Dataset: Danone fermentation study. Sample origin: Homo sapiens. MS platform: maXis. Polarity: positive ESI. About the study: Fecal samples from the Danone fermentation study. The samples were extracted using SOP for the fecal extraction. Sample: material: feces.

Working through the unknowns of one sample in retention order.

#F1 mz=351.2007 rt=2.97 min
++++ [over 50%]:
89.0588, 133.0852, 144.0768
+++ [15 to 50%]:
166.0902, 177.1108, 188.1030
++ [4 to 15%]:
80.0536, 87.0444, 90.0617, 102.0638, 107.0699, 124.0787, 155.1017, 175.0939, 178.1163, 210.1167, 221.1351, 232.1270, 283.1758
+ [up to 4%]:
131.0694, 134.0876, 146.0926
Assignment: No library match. Ranked ion formulas (unconfirmed): C16H31O8+, score 0.57. If right, neutral C16H30O8, [M+H]+. Assuming C16H31O8+: fragment formulas: 177.1108 C8H17O4+, 133.0852 C6H13O3+, 107.0699 C4H11O3+, 89.0588 C4H9O2+, 87.0444 C4H7O2+.

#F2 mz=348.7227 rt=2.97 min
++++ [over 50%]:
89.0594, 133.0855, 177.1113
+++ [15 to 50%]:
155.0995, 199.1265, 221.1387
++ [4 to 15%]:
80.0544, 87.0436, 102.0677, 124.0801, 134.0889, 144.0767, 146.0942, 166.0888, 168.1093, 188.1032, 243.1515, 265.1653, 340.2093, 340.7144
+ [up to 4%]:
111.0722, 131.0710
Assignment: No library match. No confident formula. Small ions: 133.0855 C6H13O3+, 89.0594 C4H9O2+, 87.0436 C4H7O2+. Often a marker: 133.0855 (polyethylene glycol unit), 89.0594 (polyethylene glycol unit); isomers are possible.

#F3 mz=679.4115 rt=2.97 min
++++ [over 50%]:
133.0853 [C6H13O3+], 679.4108 [precursor]
+++ [15 to 50%]:
89.0595 [C4H9O2+], 177.1118 [C8H17O4+], 365.1342
++ [4 to 15%]:
87.0427, 131.0685, 175.0970, 221.1372 [C10H21O5+], 265.1658, 337.1029, 397.2468, 635.3881
+ [up to 4%]:
134.0900, 178.1167, 309.1922, 338.1028, 366.1387, 371.2245, 415.2532 [C18H39O10+], 441.2731, 494.2804
Assignment: Tentatively HO-PEG15-OH, OCCOCCOCCOCCOCCOCCOCCOCCOCCOCCOCCOCCOCCOCCOCCO (C30H62O16, [M+H]+). A better scan would help confirm this.
Possible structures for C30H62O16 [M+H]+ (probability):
- HO-PEG15-OH, OCCOCCOCCOCCOCCOCCOCCOCCOCCOCCOCCOCCOCCOCCOCCO: 0.65
- not listed: 0.35

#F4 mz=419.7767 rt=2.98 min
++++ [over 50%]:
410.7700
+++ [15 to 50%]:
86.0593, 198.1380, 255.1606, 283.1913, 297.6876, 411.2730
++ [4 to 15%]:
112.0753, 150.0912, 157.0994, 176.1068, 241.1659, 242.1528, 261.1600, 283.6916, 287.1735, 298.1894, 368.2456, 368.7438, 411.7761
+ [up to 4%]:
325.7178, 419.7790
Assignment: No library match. No confident formula. Small ions: 150.0912 C9H12NO+, 86.0593 C4H8NO+.

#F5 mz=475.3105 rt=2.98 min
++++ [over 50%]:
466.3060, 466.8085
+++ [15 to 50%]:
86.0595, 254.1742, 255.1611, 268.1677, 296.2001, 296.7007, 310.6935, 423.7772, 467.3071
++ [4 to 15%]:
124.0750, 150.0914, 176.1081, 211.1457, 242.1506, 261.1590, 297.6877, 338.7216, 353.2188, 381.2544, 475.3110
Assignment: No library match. No confident formula. Small ions: 150.0914 C9H12NO+, 86.0595 C4H8NO+.

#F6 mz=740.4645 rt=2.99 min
++++ [over 50%]:
740.4637 [precursor]
+++ [15 to 50%]:
89.0592 [C4H9O2+], 133.0857 [C6H13O3+], 723.4409
++ [4 to 15%]:
177.1116 [C8H17O4+], 724.4422
+ [up to 4%]:
87.0442 [C4H7O2+], 90.0638, 131.0691 [C6H11O3+], 134.0914, 175.0957, 221.1373 [C10H21O5+], 265.1658, 309.1906 [C14H29O7+], 725.4401
Assignment: Tentatively HO-PEG16-OH, OCCOCCOCCOCCOCCOCCOCCOCCOCCOCCOCCOCCOCCOCCOCCOCCO (C32H66O17, [M+NH4]+).
Possible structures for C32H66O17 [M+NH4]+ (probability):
- HO-PEG16-OH, OCCOCCOCCOCCOCCOCCOCCOCCOCCOCCOCCOCCOCCOCCOCCOCCO: 0.68
- not listed: 0.32

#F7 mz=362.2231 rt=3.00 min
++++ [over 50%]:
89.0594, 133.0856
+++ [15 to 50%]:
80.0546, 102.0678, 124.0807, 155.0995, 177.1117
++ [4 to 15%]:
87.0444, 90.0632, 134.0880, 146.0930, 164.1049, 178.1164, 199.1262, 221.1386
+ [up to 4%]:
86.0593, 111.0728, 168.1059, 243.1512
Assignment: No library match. No confident formula. Small ions: 133.0856 C6H13O3+, 89.0594 C4H9O2+, 87.0444 C4H7O2+. Often a marker: 133.0856 (polyethylene glycol unit), 89.0594 (polyethylene glycol unit); isomers are possible.

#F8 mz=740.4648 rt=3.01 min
++++ [over 50%]:
740.4648 [precursor]
+++ [15 to 50%]:
133.0858 [C6H13O3+], 723.4373 [C32H67O17+ (NH3 lost)]
++ [4 to 15%]:
89.0596 [C4H9O2+], 177.1118 [C8H17O4+], 724.4419
+ [up to 4%]:
87.0435 [C4H7O2+], 90.0629, 131.0700 [C6H11O3+], 134.0889, 175.0969, 178.1165, 221.1377 [C10H21O5+], 265.1634 [C12H25O6+], 309.1898, 353.2194, 725.4484
Assignment: Tentatively HO-PEG16-OH, OCCOCCOCCOCCOCCOCCOCCOCCOCCOCCOCCOCCOCCOCCOCCOCCO (C32H66O17, [M+NH4]+).
Possible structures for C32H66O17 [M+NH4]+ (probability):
- HO-PEG16-OH, OCCOCCOCCOCCOCCOCCOCCOCCOCCOCCOCCOCCOCCOCCOCCOCCO: 0.68
- not listed: 0.32

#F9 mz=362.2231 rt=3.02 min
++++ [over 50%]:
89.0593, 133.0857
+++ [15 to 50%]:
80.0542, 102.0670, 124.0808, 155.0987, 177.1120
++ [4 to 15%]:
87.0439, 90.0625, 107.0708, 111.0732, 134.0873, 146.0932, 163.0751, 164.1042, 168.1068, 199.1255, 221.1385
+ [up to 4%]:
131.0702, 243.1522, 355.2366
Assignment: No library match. No confident formula. Small ions: 133.0857 C6H13O3+, 89.0593 C4H9O2+, 87.0439 C4H7O2+. Often a marker: 133.0857 (polyethylene glycol unit), 89.0593 (polyethylene glycol unit); isomers are possible.

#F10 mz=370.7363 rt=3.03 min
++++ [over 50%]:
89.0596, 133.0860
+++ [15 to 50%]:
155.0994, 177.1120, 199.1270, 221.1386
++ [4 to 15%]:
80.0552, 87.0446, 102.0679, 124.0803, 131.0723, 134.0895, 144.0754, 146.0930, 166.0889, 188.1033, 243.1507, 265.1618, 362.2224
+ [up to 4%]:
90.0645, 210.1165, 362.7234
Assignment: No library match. No confident formula. Small ions: 133.0860 C6H13O3+, 89.0596 C4H9O2+, 87.0446 C4H7O2+. Often a marker: 133.0860 (polyethylene glycol unit), 89.0596 (polyethylene glycol unit); isomers are possible.

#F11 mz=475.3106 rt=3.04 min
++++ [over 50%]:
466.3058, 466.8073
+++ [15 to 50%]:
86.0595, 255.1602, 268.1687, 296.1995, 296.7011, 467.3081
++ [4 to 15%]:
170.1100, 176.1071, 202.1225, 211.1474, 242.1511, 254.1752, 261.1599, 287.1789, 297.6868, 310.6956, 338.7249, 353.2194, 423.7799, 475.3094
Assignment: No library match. No confident formula. Small ions: 86.0595 C4H8NO+.

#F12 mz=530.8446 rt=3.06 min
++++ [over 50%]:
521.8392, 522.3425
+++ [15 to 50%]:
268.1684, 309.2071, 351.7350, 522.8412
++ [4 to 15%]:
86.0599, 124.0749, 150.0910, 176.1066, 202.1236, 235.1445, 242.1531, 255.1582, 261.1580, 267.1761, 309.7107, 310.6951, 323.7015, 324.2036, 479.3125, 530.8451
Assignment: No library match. No confident formula. Small ions: 150.0910 C9H12NO+, 86.0599 C4H8NO+.

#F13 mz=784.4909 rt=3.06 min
++++ [over 50%]:
784.4902 [precursor]
+++ [15 to 50%]:
89.0599 [C4H9O2+ (piece *CCOCCO)], 133.0852 [C6H13O3+ (piece *CCOCCOCCO)]
++ [4 to 15%]:
87.0439 [C4H7O2+], 177.1116 [C8H17O4+ (piece *CCOCCOCCOCCO)], 767.4609 [C34H71O18+ (NH3 lost)], 768.4636
+ [up to 4%]:
90.0629, 131.0710, 134.0886, 175.0951 [C8H15O4+], 178.1164, 221.1369 [C10H21O5+ (piece *CCOCCOCCOCCOCCO)], 265.1657, 769.4717
Assignment: [M+NH4]+ of C34H70O18, probably HO-PEG17-OH, OCCOCCOCCOCCOCCOCCOCCOCCOCCOCCOCCOCCOCCOCCOCCOCCOCCO. Likely class: Organooxygen compounds.
Possible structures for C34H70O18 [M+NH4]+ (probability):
- HO-PEG17-OH, OCCOCCOCCOCCOCCOCCOCCOCCOCCOCCOCCOCCOCCOCCOCCOCCOCCO: 0.81
- not listed: 0.19

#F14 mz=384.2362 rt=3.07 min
++++ [over 50%]:
89.0597 [C4H9O2+], 133.0854 [C6H13O3+], 177.1122 [C8H17O4+]
+++ [15 to 50%]:
102.0672, 124.0810, 155.0991, 199.1259, 221.1394 [C13H19NO2+•]
++ [4 to 15%]:
80.0545, 87.0441 [C4H7O2+], 131.0698 [C6H11O3+], 134.0889, 146.0934, 164.1037, 168.1066, 243.1512
+ [up to 4%]:
90.0632, 111.0733, 265.1635
Assignment: Ion formula probably C20H34NO6+. A better scan would help confirm this.

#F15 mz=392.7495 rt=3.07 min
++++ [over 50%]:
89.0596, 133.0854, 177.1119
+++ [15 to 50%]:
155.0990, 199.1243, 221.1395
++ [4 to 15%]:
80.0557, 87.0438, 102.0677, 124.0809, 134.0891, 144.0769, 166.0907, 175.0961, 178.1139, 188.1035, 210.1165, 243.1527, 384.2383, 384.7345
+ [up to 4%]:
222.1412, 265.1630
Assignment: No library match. No confident formula. Small ions: 133.0854 C6H13O3+, 89.0596 C4H9O2+, 87.0438 C4H7O2+. Often a marker: 133.0854 (polyethylene glycol unit), 89.0596 (polyethylene glycol unit); isomers are possible.

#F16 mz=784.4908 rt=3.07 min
++++ [over 50%]:
784.4902 [precursor]
+++ [15 to 50%]:
89.0596 [C4H9O2+ (piece *CCOCCO)], 133.0857 [C6H13O3+ (piece *CCOCCOCCO)]
++ [4 to 15%]:
177.1120 [C8H17O4+ (piece *CCOCCOCCOCCO)], 767.4645 [C34H71O18+ (NH3 lost)], 768.4650
+ [up to 4%]:
87.0448, 90.0623, 131.0687, 134.0894, 175.0972, 221.1401, 494.7881, 769.4685
Assignment: [M+NH4]+ of C34H70O18, probably HO-PEG17-OH, OCCOCCOCCOCCOCCOCCOCCOCCOCCOCCOCCOCCOCCOCCOCCOCCOCCO.
Possible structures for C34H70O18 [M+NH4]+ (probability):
- HO-PEG17-OH, OCCOCCOCCOCCOCCOCCOCCOCCOCCOCCOCCOCCOCCOCCOCCOCCOCCO: 0.81
- not listed: 0.19

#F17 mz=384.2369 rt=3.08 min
++++ [over 50%]:
89.0593 [C4H9O2+], 133.0852 [C6H13O3+]
+++ [15 to 50%]:
80.0542, 102.0680, 124.0805, 155.0986, 177.1125, 199.1258
++ [4 to 15%]:
87.0445 [C4H7O2+], 134.0858, 146.0927, 164.1023, 221.1374 [C10H21O5+ (C10H13NO lost)]
+ [up to 4%]:
131.0698, 168.1073, 265.1631, 381.6951, 382.1989
Assignment: Ion formula probably C20H34NO6+. A better scan would help confirm this.

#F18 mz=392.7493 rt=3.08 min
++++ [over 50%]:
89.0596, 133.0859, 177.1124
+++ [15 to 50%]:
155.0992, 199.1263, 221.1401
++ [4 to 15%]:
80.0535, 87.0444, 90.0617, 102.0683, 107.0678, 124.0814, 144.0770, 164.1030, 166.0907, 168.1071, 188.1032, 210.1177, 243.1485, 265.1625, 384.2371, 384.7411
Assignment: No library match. No confident formula. Small ions: 133.0859 C6H13O3+, 89.0596 C4H9O2+, 87.0444 C4H7O2+. Often a marker: 133.0859 (polyethylene glycol unit), 89.0596 (polyethylene glycol unit); isomers are possible.

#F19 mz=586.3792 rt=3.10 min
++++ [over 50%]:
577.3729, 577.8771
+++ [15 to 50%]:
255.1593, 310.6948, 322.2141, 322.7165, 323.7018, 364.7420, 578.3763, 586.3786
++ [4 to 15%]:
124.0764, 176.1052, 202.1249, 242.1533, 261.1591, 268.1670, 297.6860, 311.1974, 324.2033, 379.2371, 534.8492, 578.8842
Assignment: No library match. No confident formula.

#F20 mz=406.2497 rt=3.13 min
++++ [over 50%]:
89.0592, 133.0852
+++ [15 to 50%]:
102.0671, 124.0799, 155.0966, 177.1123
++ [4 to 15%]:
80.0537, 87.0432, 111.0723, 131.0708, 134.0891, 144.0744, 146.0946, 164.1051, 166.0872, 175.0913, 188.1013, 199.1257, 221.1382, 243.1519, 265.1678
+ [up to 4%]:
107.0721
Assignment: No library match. No confident formula. Small ions: 89.0592 C4H9O2+, 87.0432 C4H7O2+. Often a marker: 89.0592 (polyethylene glycol unit); isomers are possible.

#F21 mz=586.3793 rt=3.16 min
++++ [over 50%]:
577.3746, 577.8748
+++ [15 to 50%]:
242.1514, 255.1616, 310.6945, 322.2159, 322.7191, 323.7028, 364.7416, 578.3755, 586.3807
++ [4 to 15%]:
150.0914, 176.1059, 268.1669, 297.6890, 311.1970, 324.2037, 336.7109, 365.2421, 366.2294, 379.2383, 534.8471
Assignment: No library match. No confident formula. Small ions: 150.0914 C9H12NO+.

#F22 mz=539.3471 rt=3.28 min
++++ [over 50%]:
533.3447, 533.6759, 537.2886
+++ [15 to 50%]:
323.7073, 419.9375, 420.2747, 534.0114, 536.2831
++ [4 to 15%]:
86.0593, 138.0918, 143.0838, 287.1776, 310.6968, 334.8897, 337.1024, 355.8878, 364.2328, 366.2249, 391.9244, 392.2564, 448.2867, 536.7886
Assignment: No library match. No confident formula. Small ions: 86.0593 C4H8NO+.
